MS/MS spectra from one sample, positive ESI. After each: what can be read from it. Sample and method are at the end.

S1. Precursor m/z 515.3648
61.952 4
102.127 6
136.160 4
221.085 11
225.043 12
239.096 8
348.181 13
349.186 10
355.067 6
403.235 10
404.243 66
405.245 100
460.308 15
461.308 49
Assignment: Ion formula C32H52O3P+; adduct and structure open. A better scan would help confirm this. Much of the strong signal is not assigned to this ion. Retention 21.7 min.

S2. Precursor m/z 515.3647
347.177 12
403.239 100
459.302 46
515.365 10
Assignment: [M+H]+ of C32H51O3P; a weak lead is Irgafos 38, CCOP(Oc1c(C)cc(C(C)(C)C)cc1C(C)(C)C)Oc1c(C)cc(C(C)(C)C)cc1C(C)(C)C or something close to it. Class: Benzene and substituted derivatives. Estimated probability 0.52. Retention 21.6 min.
Peaks:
- 515.365 precursor
- 459.302 C28H44O3P+ (loss of C4H8)
- 403.239 C24H36O3P+
- 347.177 C20H28O3P+
Ranked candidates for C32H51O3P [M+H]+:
- Irgafos 38, CCOP(Oc1c(C)cc(C(C)(C)C)cc1C(C)(C)C)Oc1c(C)cc(C(C)(C)C)cc1C(C)(C)C (0.21)
- CCCCOP(Oc1ccc(C(C)(C)C)cc1C(C)(C)C)Oc1ccc(C(C)(C)C)cc1C(C)(C)C (in silico) (0.07)
- tert-butyl bis(2,4-ditert-butylphenyl) phosphite, CC(C)(C)OP(Oc1ccc(C(C)(C)C)cc1C(C)(C)C)Oc1ccc(C(C)(C)C)cc1C(C)(C)C (0.07)
- other (0.65)

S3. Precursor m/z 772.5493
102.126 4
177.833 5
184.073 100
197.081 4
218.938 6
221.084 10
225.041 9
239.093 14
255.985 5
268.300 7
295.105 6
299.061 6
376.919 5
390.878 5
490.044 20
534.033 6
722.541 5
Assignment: A weak lead: PC 34:3;O, C42H78NO9P, [M+H]+. Estimated probability 0.63. Retention 21.4 min.
Peaks:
- 268.300 C18H38N+
- 255.985 C5H7NO9P+
- 239.093 C15H13NO2+•
- 197.081 C10H13O4+
- 184.073 C5H15NO4P+

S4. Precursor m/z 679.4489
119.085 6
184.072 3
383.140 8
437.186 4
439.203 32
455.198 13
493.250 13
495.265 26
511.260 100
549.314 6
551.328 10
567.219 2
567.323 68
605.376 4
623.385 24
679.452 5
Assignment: Tentative composition C42H64O5P+. Estimated probability 0.53. Retention 21.6 min.
Peaks:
- 679.452 precursor
- 623.385 C38H56O5P+ (loss of C4H8)
- 567.323 C34H48O5P+
- 551.328 C34H48O4P+
- 511.260 C30H40O5P+
- 495.265 C30H40O4P+
- 493.250 C30H38O4P+
- 455.198 C26H32O5P+
- 439.203 C26H32O4P+
- 437.186 C26H30O4P+
- 383.140 C22H24O4P+
- 119.085 C9H11+
Ranked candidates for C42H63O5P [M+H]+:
- CC(C)(C)c1ccc(OP(=O)(Oc2ccc(C(C)(C)C)cc2C(C)(C)C)Oc2ccc(C(C)(C)CO)cc2C(C)(C)C)c(C(C)(C)C)c1 (in silico) (0.14)
- other (0.86)

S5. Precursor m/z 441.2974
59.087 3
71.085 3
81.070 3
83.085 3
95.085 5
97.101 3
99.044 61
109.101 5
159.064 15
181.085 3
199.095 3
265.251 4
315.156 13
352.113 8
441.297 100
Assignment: Ranked ion formulas (unconfirmed): C21H46O7P+ (77% of fragment height); C26H42NaO4+ (77% of fragment height). If right, neutral C21H45O7P, [M+H]+. Under C21H46O7P+: assigned ions: 315.156 C12H28O7P+, 181.085 C10H13O3+, 159.064 C7H11O4+, 109.101 C8H13+, 99.044 C5H7O2+, 97.101 C7H13+, 95.085 C7H11+, 83.085 C6H11+, 81.070 C6H9+, 71.085 C5H11+. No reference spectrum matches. Retention 21.4 min.

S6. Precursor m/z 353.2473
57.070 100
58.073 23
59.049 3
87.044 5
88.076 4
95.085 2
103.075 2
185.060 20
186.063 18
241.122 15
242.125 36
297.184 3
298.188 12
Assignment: C24H33O2+; most likely C24H32O2 as [M+H]+. No structure assigned. A better scan would help confirm this. Estimated probability 0.88. Retention 21.4 min.
Peaks:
- 241.122 C16H17O2+
- 185.060 C12H9O2+
- 87.044 C4H7O2+
- 57.070 C4H9+
Ranked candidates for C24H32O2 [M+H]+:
- CC(C)(C)C1=CC(=C2C=C(C(C)(C)C)C(=O)C(C(C)(C)C)=C2)C=CC1=O (0.31)
- other (0.69)

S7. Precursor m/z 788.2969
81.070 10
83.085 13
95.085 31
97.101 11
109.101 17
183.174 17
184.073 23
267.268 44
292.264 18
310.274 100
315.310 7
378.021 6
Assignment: Fragments with one fitting formula: 109.101 C8H13+, 97.101 C7H13+, 95.085 C7H11+, 83.085 C6H11+, 81.070 C6H9+. No confident formula. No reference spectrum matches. Retention 21.4 min.

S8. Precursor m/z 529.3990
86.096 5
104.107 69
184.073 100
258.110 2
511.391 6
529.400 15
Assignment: Ranked ion formulas (unconfirmed): C32H53N2O4+ (86% of fragment height). Under C32H53N2O4+: fragment formulas: 104.107 C5H14NO+, 86.096 C5H12N+. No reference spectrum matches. Retention 21.5 min.

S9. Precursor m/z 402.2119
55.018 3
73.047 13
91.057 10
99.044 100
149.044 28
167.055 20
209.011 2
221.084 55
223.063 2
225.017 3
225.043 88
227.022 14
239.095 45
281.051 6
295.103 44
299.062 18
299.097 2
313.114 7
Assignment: Likely siloxane background ion. Estimated probability 0.95. Retention 21.6 min.

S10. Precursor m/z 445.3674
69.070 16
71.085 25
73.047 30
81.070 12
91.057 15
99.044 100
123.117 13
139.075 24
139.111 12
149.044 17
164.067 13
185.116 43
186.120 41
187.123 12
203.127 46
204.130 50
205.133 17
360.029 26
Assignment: Tentative composition C29H49O3+. Estimated probability 0.53. Retention 21.7 min.
Peaks:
- 185.116 C10H17O3+
- 139.111 C9H15O+
- 139.075 C8H11O2+
- 123.117 C9H15+
- 99.044 C5H7O2+
- 81.070 C6H9+
- 71.085 C5H11+
- 69.070 C5H9+

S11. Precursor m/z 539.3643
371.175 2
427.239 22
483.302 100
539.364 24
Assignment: Losses from the precursor: C4H8 to 483.302. Ranked ion formulas (unconfirmed): C34H52O3P+ (71% of fragment height). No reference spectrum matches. Retention 21.3 min.

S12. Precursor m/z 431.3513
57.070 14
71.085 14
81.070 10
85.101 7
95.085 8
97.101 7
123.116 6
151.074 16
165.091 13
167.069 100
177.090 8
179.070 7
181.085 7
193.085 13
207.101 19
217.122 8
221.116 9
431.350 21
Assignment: C28H47O3+; most likely C28H46O3 as [M+H]+. No structure assigned. Estimated probability 0.74. Retention 21.4 min.
Peaks:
- 431.350 precursor
- 221.116 C13H17O3+
- 217.122 C14H17O2+
- 207.101 C12H15O3+
- 193.085 C11H13O3+
- 181.085 C10H13O3+
- 179.070 C10H11O3+
- 177.090 C11H13O2+
- 167.069 C9H11O3+
- 165.091 C10H13O2+
- 151.074 C9H11O2+
- 123.116 C9H15+
- 97.101 C7H13+
- 95.085 C7H11+
- 85.101 C6H13+
- 81.070 C6H9+
- 71.085 C5H11+
- 57.070 C4H9+
Ranked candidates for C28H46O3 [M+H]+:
- CC(=CCC1=C(O)C(C)=C(C)C(=O)C1=O)CCCC(C)CCCC(C)CCCC(C)C (0.25)
- CC1=C(C)C2=C(CCC(C)(CCCC(C)CCCC(C)CCCC(C)C)O2)C(=O)C1=O (0.19)
- 2-hexadecyl-2,7,8-trimethyl-3,4-dihydrochromene-5,6-dione, CCCCCCCCCCCCCCCCC1(C)CCC2=C(O1)C(C)=C(C)C(=O)C2=O (0.03)
- other (0.53)

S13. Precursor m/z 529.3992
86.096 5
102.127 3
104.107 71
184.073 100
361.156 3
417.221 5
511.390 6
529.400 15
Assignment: Ranked ion formulas (unconfirmed): C32H53N2O4+ (70% of fragment height); C25H58N2O7P+ (78% of fragment height). Under C32H53N2O4+: fragments: 104.107 C5H14NO+, 86.096 C5H12N+. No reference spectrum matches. Retention 21.7 min.

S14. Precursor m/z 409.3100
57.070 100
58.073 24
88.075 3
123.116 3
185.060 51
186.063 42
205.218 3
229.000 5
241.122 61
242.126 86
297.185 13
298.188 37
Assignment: C28H41O2+; most likely C28H40O2 as [M+H]+. No structure assigned. Estimated probability 0.87. Retention 21.4 min.
Peaks:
- 297.185 C20H25O2+
- 241.122 C16H17O2+
- 185.060 C12H9O2+
- 57.070 C4H9+
Ranked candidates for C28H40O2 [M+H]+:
- CC(C)(C)C1=CC(=C2C=C(C(C)(C)C)C(=O)C(C(C)(C)C)=C2)C=C(C(C)(C)C)C1=O (0.19)
- CC(C)(C)c1cc2c(c(C(C)(C)C)c1)Oc1c(cc(C(C)(C)C)cc1C(C)(C)C)O2 (in silico) (0.04)
- other (0.77)

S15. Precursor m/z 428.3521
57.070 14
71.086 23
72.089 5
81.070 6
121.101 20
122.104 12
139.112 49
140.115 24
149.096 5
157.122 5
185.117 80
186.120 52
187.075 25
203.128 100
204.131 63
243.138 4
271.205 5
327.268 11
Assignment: Tentative composition C28H46NO2+. Another ion of the same compound would help confirm this. Much of the strong signal is not assigned to this ion. Retention 21.3 min.

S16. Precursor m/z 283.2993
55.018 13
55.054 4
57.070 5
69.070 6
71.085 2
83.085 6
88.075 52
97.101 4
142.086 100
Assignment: Ion formula C19H39O+; adduct and structure open. A better scan would help confirm this. Much of the strong signal is not assigned to this ion. Retention 21.6 min.

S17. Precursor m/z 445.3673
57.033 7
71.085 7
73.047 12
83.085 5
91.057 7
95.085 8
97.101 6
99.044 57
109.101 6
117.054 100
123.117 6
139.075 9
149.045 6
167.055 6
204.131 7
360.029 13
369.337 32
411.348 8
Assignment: Tentative composition C29H49O3+. Estimated probability 0.50. Retention 21.4 min.
Peaks:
- 369.337 C23H45O3+ (loss of C6H4)
- 139.075 C8H11O2+
- 123.117 C9H15+
- 117.054 C5H9O3+
- 109.101 C8H13+
- 99.044 C5H7O2+
- 97.101 C7H13+
- 95.085 C7H11+
- 83.085 C6H11+
- 71.085 C5H11+
- 57.033 C3H5O+

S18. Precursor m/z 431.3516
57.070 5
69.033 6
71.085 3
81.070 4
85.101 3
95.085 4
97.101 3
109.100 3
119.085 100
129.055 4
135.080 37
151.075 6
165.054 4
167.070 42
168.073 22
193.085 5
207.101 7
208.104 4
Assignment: Tentative composition C28H47O3+. Estimated probability 0.57. Retention 21.6 min.
Peaks:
- 207.101 C12H15O3+
- 193.085 C11H13O3+
- 167.070 C9H11O3+
- 165.054 C9H9O3+
- 151.075 C9H11O2+
- 135.080 C9H11O+
- 129.055 C6H9O3+
- 119.085 C9H11+
- 95.085 C7H11+
- 81.070 C6H9+
- 69.033 C4H5O+
- 57.070 C4H9+
Ranked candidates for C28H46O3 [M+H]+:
- CC(=CCC1=C(O)C(C)=C(C)C(=O)C1=O)CCCC(C)CCCC(C)CCCC(C)C (0.14)
- CC1=C(C)C2=C(CCC(C)(CCCC(C)CCCC(C)CCCC(C)C)O2)C(=O)C1=O (0.13)
- other (0.73)

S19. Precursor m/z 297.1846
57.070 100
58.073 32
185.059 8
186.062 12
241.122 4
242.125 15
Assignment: C20H25O2+; most likely C20H24O2 as [M+H]+. No structure assigned. Estimated probability 0.90. Retention 21.4 min.
Peaks:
- 241.122 C16H17O2+ (loss of C4H8)
- 185.059 C12H9O2+
- 57.070 C4H9+

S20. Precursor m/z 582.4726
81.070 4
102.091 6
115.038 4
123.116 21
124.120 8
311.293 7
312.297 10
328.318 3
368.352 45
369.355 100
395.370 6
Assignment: Ion formula C34H64NO6+; adduct and structure open. A better scan would help confirm this. Retention 21.3 min.

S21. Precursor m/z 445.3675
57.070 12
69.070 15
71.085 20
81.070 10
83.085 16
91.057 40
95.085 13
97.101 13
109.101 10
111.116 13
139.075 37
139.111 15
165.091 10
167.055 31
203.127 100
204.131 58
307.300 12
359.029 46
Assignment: Fragments with one fitting formula: 165.091 C10H13O2+, 139.111 C9H15O+, 111.116 C8H15+, 109.101 C8H13+, 97.101 C7H13+, 95.085 C7H11+, 83.085 C6H11+, 81.070 C6H9+, 71.085 C5H11+, 69.070 C5H9+, 57.070 C4H9+. No confident formula. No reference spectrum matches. Retention 21.4 min.

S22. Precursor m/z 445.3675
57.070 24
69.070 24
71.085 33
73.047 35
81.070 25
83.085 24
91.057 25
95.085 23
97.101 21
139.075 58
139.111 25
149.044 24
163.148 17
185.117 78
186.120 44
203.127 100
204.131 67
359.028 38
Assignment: Fragments with one fitting formula: 163.148 C12H19+, 149.044 C5H9O5+, 139.111 C9H15O+, 97.101 C7H13+, 95.085 C7H11+, 83.085 C6H11+, 81.070 C6H9+, 71.085 C5H11+, 69.070 C5H9+, 57.070 C4H9+. No confident formula. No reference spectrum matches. Retention 21.6 min.

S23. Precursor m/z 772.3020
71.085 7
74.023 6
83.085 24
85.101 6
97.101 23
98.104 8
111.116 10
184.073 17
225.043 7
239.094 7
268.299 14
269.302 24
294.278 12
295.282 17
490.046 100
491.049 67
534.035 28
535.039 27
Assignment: Fragments with one fitting formula: 111.116 C8H15+, 97.101 C7H13+, 85.101 C6H13+, 83.085 C6H11+, 74.023 C2H4NO2+, 71.085 C5H11+. No confident formula. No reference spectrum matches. Retention 21.6 min.

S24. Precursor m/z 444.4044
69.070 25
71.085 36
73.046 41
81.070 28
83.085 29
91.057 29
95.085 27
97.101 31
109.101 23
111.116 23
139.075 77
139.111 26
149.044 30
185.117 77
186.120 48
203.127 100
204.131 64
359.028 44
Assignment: C26H54NO4+; most likely C26H50O4 as [M+NH4]+. No structure assigned. Class: Fatty Acyls. A better scan would help confirm this. Estimated probability 0.89. Retention 21.6 min.
Peaks:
- 203.127 C10H19O4+
- 185.117 C10H17O3+
- 139.111 C9H15O+
- 139.075 C8H11O2+
- 111.116 C8H15+
- 109.101 C8H13+
- 97.101 C7H13+
- 95.085 C7H11+
- 83.085 C6H11+
- 81.070 C6H9+
- 71.085 C5H11+
- 69.070 C5H9+
Ranked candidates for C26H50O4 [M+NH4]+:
- bis (2ethylhexyl) sebacate, CCCCC(CC)COC(=O)CCCCCCCCC(=O)OCC(CC)CCCC (0.20)
- Dioctyl sebacate, CCCCCCCCOC(=O)CCCCCCCCC(=O)OCCCCCCCC (0.08)
- other (0.72)

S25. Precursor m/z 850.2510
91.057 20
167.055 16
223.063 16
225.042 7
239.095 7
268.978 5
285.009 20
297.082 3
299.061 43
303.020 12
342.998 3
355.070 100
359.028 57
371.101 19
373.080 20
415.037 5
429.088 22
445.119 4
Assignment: Likely siloxane background ion. Estimated probability 0.95. Retention 21.4 min.

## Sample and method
Species: Homo sapiens
Acquired on: Orbitrap Eclipse
Preparation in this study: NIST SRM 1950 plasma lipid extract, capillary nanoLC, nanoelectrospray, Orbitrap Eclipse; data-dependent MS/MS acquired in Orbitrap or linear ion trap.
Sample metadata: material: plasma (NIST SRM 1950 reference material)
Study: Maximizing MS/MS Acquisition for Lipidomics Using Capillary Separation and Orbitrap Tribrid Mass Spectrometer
